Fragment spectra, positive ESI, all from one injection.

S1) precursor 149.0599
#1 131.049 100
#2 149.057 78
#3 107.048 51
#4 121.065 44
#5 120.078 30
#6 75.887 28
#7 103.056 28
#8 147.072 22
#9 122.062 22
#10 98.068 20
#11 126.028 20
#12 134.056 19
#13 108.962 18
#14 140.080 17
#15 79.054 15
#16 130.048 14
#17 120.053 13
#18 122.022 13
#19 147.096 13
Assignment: Mass differences fit H2O to 131.049, CO to 121.065, C2H2O to 107.048. Candidate ion formulas, none certain: C9H9O2+ 0.91. Assuming C9H9O2+: peaks explained: 131.049 C9H7O+, 121.065 C8H9O+, 107.048 C7H7O+, 79.054 C6H7+. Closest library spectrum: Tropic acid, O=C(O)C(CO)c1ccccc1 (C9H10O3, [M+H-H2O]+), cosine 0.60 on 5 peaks; too weak to name it. RT = 0.7 min

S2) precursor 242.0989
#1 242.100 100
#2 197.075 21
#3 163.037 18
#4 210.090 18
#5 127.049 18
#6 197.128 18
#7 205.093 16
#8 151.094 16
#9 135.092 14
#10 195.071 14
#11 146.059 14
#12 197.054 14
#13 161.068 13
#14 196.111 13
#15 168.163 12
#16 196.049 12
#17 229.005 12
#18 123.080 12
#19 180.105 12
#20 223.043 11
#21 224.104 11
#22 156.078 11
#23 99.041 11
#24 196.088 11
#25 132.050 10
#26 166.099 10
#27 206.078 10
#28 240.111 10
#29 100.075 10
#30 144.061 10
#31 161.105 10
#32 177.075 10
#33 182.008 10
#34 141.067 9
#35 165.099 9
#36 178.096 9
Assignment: Tentative composition C9H17NNaO5+. This ion alone may not settle the call. RT = 0.8 min

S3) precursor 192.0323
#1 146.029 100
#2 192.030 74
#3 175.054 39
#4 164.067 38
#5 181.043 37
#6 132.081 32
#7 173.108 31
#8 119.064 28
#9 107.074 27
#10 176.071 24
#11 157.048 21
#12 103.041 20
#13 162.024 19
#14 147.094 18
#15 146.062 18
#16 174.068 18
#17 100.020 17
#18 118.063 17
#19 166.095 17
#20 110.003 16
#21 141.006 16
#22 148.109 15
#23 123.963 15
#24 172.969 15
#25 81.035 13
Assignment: Tentative composition C6H10NO4S+. This spectrum alone may not be enough to confirm it. RT = 0.7 min

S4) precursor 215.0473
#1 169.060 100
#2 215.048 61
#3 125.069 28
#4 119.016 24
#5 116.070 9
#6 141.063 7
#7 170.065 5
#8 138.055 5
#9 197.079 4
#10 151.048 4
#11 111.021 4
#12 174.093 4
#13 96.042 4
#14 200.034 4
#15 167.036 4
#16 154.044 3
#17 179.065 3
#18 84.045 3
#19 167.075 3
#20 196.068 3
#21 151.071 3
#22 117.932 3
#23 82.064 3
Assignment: C8H11N2O3S+; most likely C8H10N2O3S as [M+H]+. No structure assigned. A better scan would help confirm this. RT = 0.8 min.
Ranked candidates for C8H10N2O3S [M+H]+: 0.11 4-(5-nitrothiophen-2-yl)morpholine, O=[N+]([O-])c1ccc(N2CCOCC2)s1 | 0.89 none of these
Assigned peaks: 116.070: C5H10NO2+ (loss of C3HNOS) | 119.016: C4H7O2S+ (loss of C4H4N2O) | 138.055: C7H8NO2+ (loss of CH3NOS) | 169.060: C7H9N2O3+ (loss of CH2S) | 215.048: C8H11N2O3S+ (precursor)

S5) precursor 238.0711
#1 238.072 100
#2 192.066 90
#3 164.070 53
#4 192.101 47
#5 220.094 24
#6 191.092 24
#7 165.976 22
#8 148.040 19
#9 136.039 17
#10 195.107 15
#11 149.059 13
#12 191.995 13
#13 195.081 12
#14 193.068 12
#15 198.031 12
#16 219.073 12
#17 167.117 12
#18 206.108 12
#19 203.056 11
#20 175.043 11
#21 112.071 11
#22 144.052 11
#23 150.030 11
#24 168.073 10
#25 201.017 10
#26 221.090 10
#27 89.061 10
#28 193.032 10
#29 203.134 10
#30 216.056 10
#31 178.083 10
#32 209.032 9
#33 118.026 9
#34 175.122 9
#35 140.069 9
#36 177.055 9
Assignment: Mass differences fit CH2O2 to 192.066, C2H2O3 to 164.070. RT = 0.8 min

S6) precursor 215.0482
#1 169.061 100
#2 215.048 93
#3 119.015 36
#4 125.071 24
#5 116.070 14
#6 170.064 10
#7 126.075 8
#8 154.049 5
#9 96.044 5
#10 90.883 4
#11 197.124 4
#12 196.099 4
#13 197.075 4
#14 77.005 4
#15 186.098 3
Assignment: C8H11N2O3S+; most likely C8H10N2O3S as [M+H]+. No structure assigned. RT = 0.8 min.
Ranked candidates for C8H10N2O3S [M+H]+: 0.15 4-(5-nitrothiophen-2-yl)morpholine, O=[N+]([O-])c1ccc(N2CCOCC2)s1 | 0.85 none of these
Assigned peaks: 96.044: C5H6NO+ | 116.070: C5H10NO2+ (loss of C3HNOS) | 119.015: C4H7O2S+ (loss of C4H4N2O) | 125.071: C6H9N2O+ (loss of C2H2O2S) | 154.049: C7H8NO3+ (loss of CH3NS) | 169.061: C7H9N2O3+ (loss of CH2S) | 215.048: C8H11N2O3S+ (precursor)

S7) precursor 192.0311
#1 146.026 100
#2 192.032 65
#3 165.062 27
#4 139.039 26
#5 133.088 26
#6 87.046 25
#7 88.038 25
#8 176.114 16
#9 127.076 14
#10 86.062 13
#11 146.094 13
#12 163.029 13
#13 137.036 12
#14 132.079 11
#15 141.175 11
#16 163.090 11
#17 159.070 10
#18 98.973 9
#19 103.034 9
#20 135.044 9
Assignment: Mass differences fit CH2O2 to 146.026. RT = 0.8 min

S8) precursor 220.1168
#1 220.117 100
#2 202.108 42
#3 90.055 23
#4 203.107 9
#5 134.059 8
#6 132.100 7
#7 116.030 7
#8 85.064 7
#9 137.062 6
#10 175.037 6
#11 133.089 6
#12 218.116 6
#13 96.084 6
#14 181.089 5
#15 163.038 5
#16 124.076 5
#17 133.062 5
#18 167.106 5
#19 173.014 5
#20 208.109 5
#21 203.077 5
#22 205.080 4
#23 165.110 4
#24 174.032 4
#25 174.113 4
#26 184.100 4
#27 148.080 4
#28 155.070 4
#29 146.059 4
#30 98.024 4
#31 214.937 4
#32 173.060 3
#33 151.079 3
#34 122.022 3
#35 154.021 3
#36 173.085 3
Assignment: Tentative composition C9H18NO5+. RT = 0.8 min

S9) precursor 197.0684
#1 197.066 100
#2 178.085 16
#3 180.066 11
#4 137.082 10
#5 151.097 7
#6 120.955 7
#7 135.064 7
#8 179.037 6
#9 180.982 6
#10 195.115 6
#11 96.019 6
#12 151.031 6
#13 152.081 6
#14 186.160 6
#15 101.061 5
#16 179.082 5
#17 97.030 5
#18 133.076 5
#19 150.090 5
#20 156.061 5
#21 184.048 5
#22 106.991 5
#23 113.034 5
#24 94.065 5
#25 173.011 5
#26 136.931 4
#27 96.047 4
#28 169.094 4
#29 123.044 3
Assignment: Fragments with one fitting formula: 137.082 C6H9N4+, 133.076 C8H9N2+, 94.065 C6H8N+. RT = 0.7 min

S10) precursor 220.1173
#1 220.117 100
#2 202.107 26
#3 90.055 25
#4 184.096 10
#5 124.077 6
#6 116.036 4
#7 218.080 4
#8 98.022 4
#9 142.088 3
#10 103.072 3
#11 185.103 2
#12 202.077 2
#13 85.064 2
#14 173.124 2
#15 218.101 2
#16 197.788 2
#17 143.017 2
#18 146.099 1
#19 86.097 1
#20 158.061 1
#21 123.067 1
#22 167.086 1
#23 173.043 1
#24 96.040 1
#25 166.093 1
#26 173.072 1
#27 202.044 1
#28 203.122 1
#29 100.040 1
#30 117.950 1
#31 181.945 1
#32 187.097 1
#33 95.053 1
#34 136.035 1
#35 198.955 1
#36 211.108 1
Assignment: [M+H]+ of C9H17NO5, probably pantothenic acid, CC(C)(CO)C(O)C(=O)NCCC(=O)O. Class: Organooxygen compounds. A better scan would help confirm this. RT = 0.9 min.
Ranked candidates for C9H17NO5 [M+H]+: 0.86 pantothenic acid, CC(C)(CO)C(O)C(=O)NCCC(=O)O | 0.14 none of these
Assigned peaks: 85.064: C5H9O+ | 90.055: C3H8NO2+ | 184.096: C9H14NO3+ (loss of 2 H2O) | 202.107: C9H16NO4+ (loss of H2O) | 220.117: C9H18NO5+ (precursor)

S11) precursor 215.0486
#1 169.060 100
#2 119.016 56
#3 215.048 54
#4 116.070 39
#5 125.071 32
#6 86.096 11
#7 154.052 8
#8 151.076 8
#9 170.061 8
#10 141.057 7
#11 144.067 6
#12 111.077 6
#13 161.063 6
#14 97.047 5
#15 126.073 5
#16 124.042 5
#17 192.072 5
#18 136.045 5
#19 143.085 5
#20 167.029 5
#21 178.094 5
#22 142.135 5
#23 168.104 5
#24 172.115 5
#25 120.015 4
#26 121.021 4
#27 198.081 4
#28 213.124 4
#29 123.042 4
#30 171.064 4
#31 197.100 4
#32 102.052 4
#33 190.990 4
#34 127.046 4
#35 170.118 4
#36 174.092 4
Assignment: Tentative composition C8H11N2O3S+. A better scan would help confirm this. RT = 0.8 min.
Assigned peaks: 116.070: C5H10NO2+ (loss of C3HNOS) | 119.016: C4H7O2S+ (loss of C4H4N2O) | 125.071: C6H9N2O+ (loss of C2H2O2S) | 169.060: C7H9N2O3+ (loss of CH2S) | 215.048: C8H11N2O3S+ (precursor)

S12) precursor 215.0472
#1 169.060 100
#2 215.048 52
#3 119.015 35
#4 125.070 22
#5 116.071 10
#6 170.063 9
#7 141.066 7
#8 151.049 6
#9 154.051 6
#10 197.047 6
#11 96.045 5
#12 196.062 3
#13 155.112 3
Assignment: C8H11N2O3S+; most likely C8H10N2O3S as [M+H]+. No structure assigned. A better scan would help confirm this. RT = 0.8 min.
Ranked candidates for C8H10N2O3S [M+H]+: 0.11 4-(5-nitrothiophen-2-yl)morpholine, O=[N+]([O-])c1ccc(N2CCOCC2)s1 | 0.89 none of these
Assigned peaks: 96.045: C5H6NO+ | 116.071: C5H10NO2+ (loss of C3HNOS) | 119.015: C4H7O2S+ (loss of C4H4N2O) | 141.066: C6H9N2O2+ (loss of C2H2OS) | 169.060: C7H9N2O3+ (loss of CH2S) | 215.048: C8H11N2O3S+ (precursor)

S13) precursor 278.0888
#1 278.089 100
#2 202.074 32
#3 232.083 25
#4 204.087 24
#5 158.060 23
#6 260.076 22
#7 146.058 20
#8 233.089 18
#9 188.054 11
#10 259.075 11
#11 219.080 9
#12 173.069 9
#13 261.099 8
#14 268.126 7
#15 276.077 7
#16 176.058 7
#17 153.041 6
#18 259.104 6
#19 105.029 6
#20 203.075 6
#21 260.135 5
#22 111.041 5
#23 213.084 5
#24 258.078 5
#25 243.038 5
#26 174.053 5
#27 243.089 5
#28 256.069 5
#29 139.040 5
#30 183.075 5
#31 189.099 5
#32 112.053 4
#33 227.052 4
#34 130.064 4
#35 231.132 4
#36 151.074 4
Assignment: Tentative composition C11H12N5O4+. A better scan would help confirm this. RT = 0.7 min

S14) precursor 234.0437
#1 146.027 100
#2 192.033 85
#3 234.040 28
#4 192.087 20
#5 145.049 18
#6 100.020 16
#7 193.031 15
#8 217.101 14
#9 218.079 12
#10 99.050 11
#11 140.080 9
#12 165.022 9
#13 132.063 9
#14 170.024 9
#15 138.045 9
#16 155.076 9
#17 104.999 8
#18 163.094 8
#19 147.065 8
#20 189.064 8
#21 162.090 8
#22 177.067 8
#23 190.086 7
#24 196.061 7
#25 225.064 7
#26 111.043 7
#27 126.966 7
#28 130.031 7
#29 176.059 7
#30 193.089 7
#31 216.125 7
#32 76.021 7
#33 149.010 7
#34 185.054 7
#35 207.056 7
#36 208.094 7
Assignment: Mass differences fit C2H2O to 192.033. Fragments with one fitting formula: 147.065 C6H11O4+. RT = 0.7 min

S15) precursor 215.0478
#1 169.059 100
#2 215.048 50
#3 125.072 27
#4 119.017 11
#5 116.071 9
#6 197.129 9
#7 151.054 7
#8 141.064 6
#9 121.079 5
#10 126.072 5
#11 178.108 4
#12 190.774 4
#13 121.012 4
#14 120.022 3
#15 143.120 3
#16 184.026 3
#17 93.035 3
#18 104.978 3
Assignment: Tentative composition C8H11N2O3S+. A better scan would help confirm this. RT = 0.8 min

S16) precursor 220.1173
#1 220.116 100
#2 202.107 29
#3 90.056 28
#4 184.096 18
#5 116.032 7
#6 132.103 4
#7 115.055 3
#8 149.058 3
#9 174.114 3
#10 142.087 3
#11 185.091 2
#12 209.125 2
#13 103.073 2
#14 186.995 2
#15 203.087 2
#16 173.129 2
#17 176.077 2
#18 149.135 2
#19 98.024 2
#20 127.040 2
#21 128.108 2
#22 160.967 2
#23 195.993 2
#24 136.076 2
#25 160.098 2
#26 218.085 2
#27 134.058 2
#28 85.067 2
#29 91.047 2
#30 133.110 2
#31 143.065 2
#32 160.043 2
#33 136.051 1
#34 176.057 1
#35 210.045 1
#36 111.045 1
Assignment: [M+H]+ of C9H17NO5, probably pantothenic acid, CC(C)(CO)C(O)C(=O)NCCC(=O)O. Class: Organooxygen compounds. A better scan would help confirm this. RT = 0.8 min.
Ranked candidates for C9H17NO5 [M+H]+: 0.87 pantothenic acid, CC(C)(CO)C(O)C(=O)NCCC(=O)O | 0.13 none of these
Assigned peaks: 90.056: C3H8NO2+ | 98.024: C4H4NO2+ | 136.076: C8H10NO+ (loss of CH8O4) | 184.096: C9H14NO3+ (loss of 2 H2O) | 202.107: C9H16NO4+ (loss of H2O) | 220.116: C9H18NO5+ (precursor)

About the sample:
Organism: Homo sapiens
Mass spectrometer: maXis impact HD
Preparation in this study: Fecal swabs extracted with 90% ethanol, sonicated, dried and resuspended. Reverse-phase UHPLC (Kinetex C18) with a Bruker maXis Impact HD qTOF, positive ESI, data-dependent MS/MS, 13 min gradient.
Extract: 90% ethanol-water
Method: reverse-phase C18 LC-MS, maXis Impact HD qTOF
Material: stool (fecal swab)
Project: American Gut Phase 1 - Metabolomics
